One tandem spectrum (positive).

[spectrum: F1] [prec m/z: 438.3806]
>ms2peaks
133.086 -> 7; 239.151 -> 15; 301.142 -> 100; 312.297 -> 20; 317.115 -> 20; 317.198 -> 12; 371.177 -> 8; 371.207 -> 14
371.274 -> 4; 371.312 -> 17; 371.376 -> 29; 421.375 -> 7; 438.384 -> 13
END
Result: Best ion formula, uncertain: C23H52NO6+. This spectrum alone may not be enough to confirm it. Much of the strong signal is not assigned to this ion. Observed at 177 s.

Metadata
Sample origin: Mus musculus
Genotype: Abca1/Abcg1 double knockout, cone specific
Time: 1 year old
Material: retinal tissue
Title: Metabolomics Workbench ST000682 - GNPS - Retinal tissue knockout to study efflux of cholesterol (AGCA1/G1 double KO - TY and LysM cre) - part II
Tags: Metabolomics Workbench, ST000682, MS analysis
Repository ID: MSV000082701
